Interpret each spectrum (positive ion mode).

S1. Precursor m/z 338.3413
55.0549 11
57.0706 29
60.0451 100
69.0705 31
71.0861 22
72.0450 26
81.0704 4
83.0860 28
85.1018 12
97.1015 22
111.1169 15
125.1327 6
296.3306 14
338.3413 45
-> Likely formula C22H43NO ([M+H]+, ion C22H44NO+). (p = 0.90). It comes off at 674 s.
Candidates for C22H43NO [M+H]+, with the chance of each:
- N-[(E,7R,11R)-3,7,11,15-tetramethylhexadec-2-enyl]acetamide, CC(=O)NCC=C(C)CCCC(C)CCCC(C)CCCC(C)C, p=0.28
- CCCCCCCCC=CCCCCCCCCCCNC(C)=O (in silico), p=0.08
- other, p=0.64
Annotated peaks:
- m/z 338.3413 C22H44NO+ (precursor)
- m/z 296.3306 C20H42N+ (C2H2O lost)
- m/z 125.1327 C9H17+
- m/z 111.1169 C8H15+
- m/z 97.1015 C7H13+
- m/z 85.1018 C6H13+
- m/z 83.0860 C6H11+
- m/z 81.0704 C6H9+
- m/z 72.0450 C3H6NO+
- m/z 71.0861 C5H11+
- m/z 69.0705 C5H9+
- m/z 60.0451 C2H6NO+
- m/z 57.0706 C4H9+
- m/z 55.0549 C4H7+

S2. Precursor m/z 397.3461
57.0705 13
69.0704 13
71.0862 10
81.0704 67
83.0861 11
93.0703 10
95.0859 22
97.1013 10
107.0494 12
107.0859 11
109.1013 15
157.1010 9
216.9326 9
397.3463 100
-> Likely formula C28H44O ([M+H]+, ion C28H45O+). Class: Steroids and steroid derivatives. (p = 0.74). It comes off at 674 s.
Candidates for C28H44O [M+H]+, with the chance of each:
- campesta-3,5-dien-7-one, CC(C)C(C)CCC(C)C1CCC2C3C(=O)C=C4C=CCCC4(C)C3CCC12C, p=0.10
- other, p=0.90
Annotated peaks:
- m/z 397.3463 C28H45O+ (precursor)
- m/z 109.1013 C8H13+
- m/z 107.0859 C8H11+
- m/z 107.0494 C7H7O+
- m/z 97.1013 C7H13+
- m/z 95.0859 C7H11+
- m/z 93.0703 C7H9+
- m/z 83.0861 C6H11+
- m/z 81.0704 C6H9+
- m/z 71.0862 C5H11+
- m/z 69.0704 C5H9+
- m/z 57.0705 C4H9+

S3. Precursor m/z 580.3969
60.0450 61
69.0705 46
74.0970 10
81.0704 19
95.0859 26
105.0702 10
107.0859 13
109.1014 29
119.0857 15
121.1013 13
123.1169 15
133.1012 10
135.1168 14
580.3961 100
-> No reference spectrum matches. Formula: undetermined. Low-mass fragments fit 119.0857 C9H11+, 109.1014 C8H13+, 107.0859 C8H11+, 105.0702 C8H9+, 95.0859 C7H11+, 81.0704 C6H9+. It comes off at 679 s.

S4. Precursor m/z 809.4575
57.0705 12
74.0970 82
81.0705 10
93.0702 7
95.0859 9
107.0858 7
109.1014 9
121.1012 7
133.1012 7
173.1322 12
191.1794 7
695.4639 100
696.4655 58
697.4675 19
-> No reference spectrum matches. Formula: undetermined. Low-mass fragments fit 109.1014 C8H13+, 107.0858 C8H11+, 95.0859 C7H11+, 93.0702 C7H9+. It comes off at 680 s.

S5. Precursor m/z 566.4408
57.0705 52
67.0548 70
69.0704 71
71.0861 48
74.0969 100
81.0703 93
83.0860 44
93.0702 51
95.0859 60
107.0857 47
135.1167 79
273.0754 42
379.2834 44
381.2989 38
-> Best ion formula, uncertain: C33H60NO6+. (p = 0.71). It comes off at 677 s.
Annotated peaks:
- m/z 107.0857 C8H11+
- m/z 95.0859 C7H11+
- m/z 93.0702 C7H9+
- m/z 83.0860 C6H11+
- m/z 81.0703 C6H9+
- m/z 71.0861 C5H11+
- m/z 69.0704 C5H9+
- m/z 67.0548 C5H7+
- m/z 57.0705 C4H9+

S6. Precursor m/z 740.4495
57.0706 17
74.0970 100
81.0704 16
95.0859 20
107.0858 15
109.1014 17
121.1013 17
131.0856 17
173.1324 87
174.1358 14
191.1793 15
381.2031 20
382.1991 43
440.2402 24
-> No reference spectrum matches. Formula: undetermined. Low-mass fragments fit 109.1014 C8H13+, 107.0858 C8H11+, 95.0859 C7H11+, 81.0704 C6H9+, 74.0970 C4H12N+. It comes off at 676 s.

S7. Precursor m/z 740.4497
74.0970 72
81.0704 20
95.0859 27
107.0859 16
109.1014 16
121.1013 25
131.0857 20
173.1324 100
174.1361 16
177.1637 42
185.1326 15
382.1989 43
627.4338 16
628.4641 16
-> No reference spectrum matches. Formula: undetermined. Low-mass fragments fit 109.1014 C8H13+, 107.0859 C8H11+, 95.0859 C7H11+, 81.0704 C6H9+, 74.0970 C4H12N+. It comes off at 682 s.

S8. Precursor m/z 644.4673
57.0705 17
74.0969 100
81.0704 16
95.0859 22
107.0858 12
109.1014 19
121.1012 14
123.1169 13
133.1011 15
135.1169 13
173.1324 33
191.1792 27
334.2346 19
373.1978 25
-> Best ion formula, uncertain: C42H62NO4+. (p = 0.59). It comes off at 677 s.
Annotated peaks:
- m/z 191.1792 C14H23+
- m/z 109.1014 C8H13+
- m/z 107.0858 C8H11+
- m/z 95.0859 C7H11+
- m/z 81.0704 C6H9+
- m/z 74.0969 C4H12N+
- m/z 57.0705 C4H9+

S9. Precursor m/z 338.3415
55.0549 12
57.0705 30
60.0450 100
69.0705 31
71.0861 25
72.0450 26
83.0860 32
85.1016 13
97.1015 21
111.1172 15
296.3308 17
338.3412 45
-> Likely formula C22H43NO ([M+H]+, ion C22H44NO+). (p = 0.90). It comes off at 681 s.
Candidates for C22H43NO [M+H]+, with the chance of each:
- N-[(E,7R,11R)-3,7,11,15-tetramethylhexadec-2-enyl]acetamide, CC(=O)NCC=C(C)CCCC(C)CCCC(C)CCCC(C)C, p=0.28
- CCCCCCCCC=CCCCCCCCCCCNC(C)=O (in silico), p=0.08
- other, p=0.64
Annotated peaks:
- m/z 338.3412 C22H44NO+ (precursor)
- m/z 296.3308 C20H42N+ (C2H2O lost)
- m/z 111.1172 C8H15+
- m/z 97.1015 C7H13+
- m/z 85.1016 C6H13+
- m/z 83.0860 C6H11+
- m/z 72.0450 C3H6NO+
- m/z 71.0861 C5H11+
- m/z 69.0705 C5H9+
- m/z 60.0450 C2H6NO+
- m/z 57.0705 C4H9+
- m/z 55.0549 C4H7+

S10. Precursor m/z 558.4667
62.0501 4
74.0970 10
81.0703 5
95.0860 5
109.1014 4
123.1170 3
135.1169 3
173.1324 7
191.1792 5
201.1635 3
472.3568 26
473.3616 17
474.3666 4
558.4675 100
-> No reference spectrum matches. Formula: undetermined. Low-mass fragments fit 109.1014 C8H13+, 95.0860 C7H11+, 81.0703 C6H9+, 74.0970 C4H12N+. It comes off at 680 s.

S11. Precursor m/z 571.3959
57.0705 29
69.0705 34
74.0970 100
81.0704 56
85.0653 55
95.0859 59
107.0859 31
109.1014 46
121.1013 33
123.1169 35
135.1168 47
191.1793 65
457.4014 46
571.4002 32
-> Best ion formula, uncertain: C33H56NaO6+. This ion alone may not settle the call. (p = 0.69). It comes off at 678 s.
Annotated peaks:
- m/z 571.4002 C33H56NaO6+ (precursor)
- m/z 457.4014 C29H54NaO2+ (C4H2O4 lost)
- m/z 191.1793 C14H23+
- m/z 109.1014 C8H13+
- m/z 107.0859 C8H11+
- m/z 95.0859 C7H11+
- m/z 85.0653 C5H9O+
- m/z 81.0704 C6H9+
- m/z 69.0705 C5H9+
- m/z 57.0705 C4H9+

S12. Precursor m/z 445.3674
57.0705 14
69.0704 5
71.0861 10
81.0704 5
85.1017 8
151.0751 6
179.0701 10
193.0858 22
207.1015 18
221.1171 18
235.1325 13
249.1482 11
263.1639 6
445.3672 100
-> Best ion formula, uncertain: C29H49O3+. (p = 0.81). It comes off at 674 s.
Annotated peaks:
- m/z 445.3672 C29H49O3+ (precursor)
- m/z 263.1639 C16H23O3+ (C13H26 lost)
- m/z 249.1482 C15H21O3+ (C14H28 lost)
- m/z 235.1325 C14H19O3+
- m/z 221.1171 C13H17O3+
- m/z 207.1015 C12H15O3+
- m/z 193.0858 C11H13O3+
- m/z 179.0701 C10H11O3+
- m/z 151.0751 C9H11O2+
- m/z 85.1017 C6H13+
- m/z 81.0704 C6H9+
- m/z 71.0861 C5H11+
- m/z 69.0704 C5H9+
- m/z 57.0705 C4H9+

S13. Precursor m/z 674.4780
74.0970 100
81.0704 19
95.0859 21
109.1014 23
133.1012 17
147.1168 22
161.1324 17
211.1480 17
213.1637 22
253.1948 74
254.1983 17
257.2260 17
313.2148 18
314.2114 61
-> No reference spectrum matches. Formula: undetermined. Low-mass fragments fit 109.1014 C8H13+, 95.0859 C7H11+, 81.0704 C6H9+. It comes off at 681 s.

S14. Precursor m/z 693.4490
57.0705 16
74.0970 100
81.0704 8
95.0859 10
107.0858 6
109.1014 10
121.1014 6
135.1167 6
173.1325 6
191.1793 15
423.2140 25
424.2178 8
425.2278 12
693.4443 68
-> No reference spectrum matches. Formula: undetermined. Low-mass fragments fit 109.1014 C8H13+, 107.0858 C8H11+, 95.0859 C7H11+, 81.0704 C6H9+, 74.0970 C4H12N+. It comes off at 681 s.

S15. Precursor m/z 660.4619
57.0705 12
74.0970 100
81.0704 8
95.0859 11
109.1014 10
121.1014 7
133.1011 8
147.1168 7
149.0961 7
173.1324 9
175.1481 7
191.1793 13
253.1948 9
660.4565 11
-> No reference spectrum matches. Formula: undetermined. Low-mass fragments fit 149.0961 C10H13O+, 109.1014 C8H13+, 95.0859 C7H11+, 81.0704 C6H9+. It comes off at 677 s.

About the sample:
Source given for the study: environmental samples
Instrument: Q Exactive HF
Preparation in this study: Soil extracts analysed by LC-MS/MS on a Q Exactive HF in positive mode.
Method: positive mode LC-MS/MS, Q Exactive HF
Setting: forest
Material: forest soil
Project: Tuebingen Forest Soil Meta-Metabolome
Tags: Soil, Meta-Metabolome
